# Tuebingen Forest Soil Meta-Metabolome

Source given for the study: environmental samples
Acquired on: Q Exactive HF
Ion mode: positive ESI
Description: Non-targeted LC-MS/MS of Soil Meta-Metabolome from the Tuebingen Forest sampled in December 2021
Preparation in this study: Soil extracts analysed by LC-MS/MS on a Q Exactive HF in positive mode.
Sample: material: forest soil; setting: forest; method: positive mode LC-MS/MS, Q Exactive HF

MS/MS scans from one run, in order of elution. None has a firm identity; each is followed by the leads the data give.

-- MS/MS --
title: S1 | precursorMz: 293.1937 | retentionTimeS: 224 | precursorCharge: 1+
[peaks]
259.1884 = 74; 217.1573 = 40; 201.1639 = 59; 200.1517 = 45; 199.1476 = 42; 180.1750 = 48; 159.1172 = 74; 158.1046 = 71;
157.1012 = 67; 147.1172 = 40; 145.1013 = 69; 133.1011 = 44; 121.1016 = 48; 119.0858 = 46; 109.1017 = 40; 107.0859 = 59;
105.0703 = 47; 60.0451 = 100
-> Fragments with one fitting formula: 119.0858 C9H11+, 109.1017 C8H13+, 107.0859 C8H11+, 105.0703 C8H9+. No confident formula. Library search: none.

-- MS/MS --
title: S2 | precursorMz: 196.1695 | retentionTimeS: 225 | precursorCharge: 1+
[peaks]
196.1695 = 13 <C12H22NO+ precursor>; 157.1011 = 3; 155.1624 = 10; 154.1589 = 100 <C10H20N+>; 137.1325 = 11 <C10H17+>; 100.0760 = 4; 98.0968 = 5 <C6H12N+>; 95.0859 = 10 <C7H11+>;
84.0812 = 7 <C5H10N+>; 83.0860 = 2; 81.0704 = 13 <C6H9+>; 74.0970 = 13 <C4H12N+>; 60.0451 = 7 <C2H6NO+>; 57.0705 = 4
-> C12H22NO+; most likely C12H21NO as [M+H]+. No structure assigned.

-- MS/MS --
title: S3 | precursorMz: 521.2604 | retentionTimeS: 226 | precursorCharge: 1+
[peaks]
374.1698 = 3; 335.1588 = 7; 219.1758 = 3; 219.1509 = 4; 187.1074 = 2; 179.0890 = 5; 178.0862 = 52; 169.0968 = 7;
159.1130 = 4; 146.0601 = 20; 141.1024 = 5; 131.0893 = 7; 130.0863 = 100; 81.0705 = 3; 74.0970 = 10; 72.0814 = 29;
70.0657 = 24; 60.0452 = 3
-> Fragments with one fitting formula: 130.0863 C6H12NO2+, 70.0657 C4H8N+. Commonly read as 70.0657 (proline immonium), though other structures fit. No confident formula. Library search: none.

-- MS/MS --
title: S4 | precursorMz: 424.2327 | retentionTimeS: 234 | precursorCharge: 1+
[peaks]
269.1893 = 9 <C19H25O+>; 167.1069 = 10 <C10H15O2+>; 159.0803 = 9 <C11H11O+>; 156.1022 = 11 <C8H14NO2+>; 149.0959 = 13 <C10H13O+>; 147.0802 = 10 <C10H11O+>; 133.1012 = 9; 121.1012 = 20;
114.0915 = 13 <C6H12NO+>; 109.1017 = 9 <C8H13+>; 107.0858 = 25 <C8H11+>; 95.0859 = 11 <C7H11+>; 93.0701 = 8 <C7H9+>; 81.0703 = 9 <C6H9+>; 74.0970 = 100 <C4H12N+>; 60.0451 = 14 <C2H6NO+>;
58.0658 = 16 <C3H8N+>; 57.0706 = 10 <C4H9+>
-> Ion formula probably C22H34NO7+. Another ion of the same compound would help confirm this.

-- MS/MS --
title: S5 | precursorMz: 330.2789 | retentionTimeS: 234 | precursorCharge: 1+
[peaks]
330.2793 = 100 <C22H36NO+ precursor>; 271.2053 = 18 <C19H27O+>; 253.1949 = 19 <C19H25+>; 227.1429 = 20; 211.1476 = 11; 199.1484 = 10 <C15H19+>; 197.1328 = 15; 159.1166 = 11;
149.0963 = 11 <C10H13O+>; 145.1015 = 12; 133.1011 = 12; 121.1012 = 12; 109.1016 = 11 <C8H13+>; 107.0859 = 12 <C8H11+>; 95.0860 = 12 <C7H11+>; 74.0970 = 64 <C4H12N+>;
60.0451 = 15 <C2H6NO+>; 58.0658 = 16 <C3H8N+>
-> Ion formula probably C22H36NO+.
Possible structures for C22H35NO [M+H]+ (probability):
- CC12CCC(O)CC1=CCC1C2CCC2(C)C(NC3CC3)CCC12 (14%)
- CC12CCCC1C1C(NC3CC3)C=C3CC(O)CCC3(C)C1CC2 (6%)
- CC12CCC(O)CC1=CCC1C2CCC2(C)C(C3CCN3)CCC12 (5%)
- CN=C(C)C1CCC2C3CC=C4CC(O)CCC4(C)C3CCC12C (4%)
- CC12CCC(O)CC1=CCC1C2CCC2(C)C(CC3CN3)CCC12 (4%)
- other (67%)

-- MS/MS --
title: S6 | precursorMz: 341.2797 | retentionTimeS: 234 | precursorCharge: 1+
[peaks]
285.1848 = 14; 283.1689 = 9; 267.1744 = 14; 225.1643 = 7; 191.1427 = 8; 190.1232 = 7; 173.1324 = 11; 159.1168 = 8;
145.1008 = 8; 133.1014 = 8; 109.1016 = 7 <C8H13+>; 107.0857 = 11 <C8H11+>; 85.0653 = 13 <C5H9O+>; 81.0703 = 7 <C6H9+>; 74.0970 = 100 <C4H12N+>; 60.0450 = 16 <C2H6NO+>;
58.0658 = 11 <C3H8N+>; 57.0707 = 8 <C4H9+>
-> Ion formula probably C19H37N2O3+. Another ion of the same compound would help confirm this.

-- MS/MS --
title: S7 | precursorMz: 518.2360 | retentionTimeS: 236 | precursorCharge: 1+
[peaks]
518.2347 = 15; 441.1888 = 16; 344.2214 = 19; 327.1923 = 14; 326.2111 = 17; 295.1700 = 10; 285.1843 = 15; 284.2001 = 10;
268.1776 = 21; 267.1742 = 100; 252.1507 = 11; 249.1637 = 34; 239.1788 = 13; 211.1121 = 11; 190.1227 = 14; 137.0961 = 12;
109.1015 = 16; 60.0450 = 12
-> Fragments with one fitting formula: 137.0961 C9H13O+, 109.1015 C8H13+. No confident formula. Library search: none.

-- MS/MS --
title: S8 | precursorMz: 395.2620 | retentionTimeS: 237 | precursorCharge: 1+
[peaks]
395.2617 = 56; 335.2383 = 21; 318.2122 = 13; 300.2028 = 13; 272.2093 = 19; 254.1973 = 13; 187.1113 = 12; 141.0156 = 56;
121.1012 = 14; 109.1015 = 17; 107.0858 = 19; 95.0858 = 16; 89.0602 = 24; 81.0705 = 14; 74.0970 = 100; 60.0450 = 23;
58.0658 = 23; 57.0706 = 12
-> Ion formula probably C22H36NO5+. The selected precursor is its M+1 isotope peak.
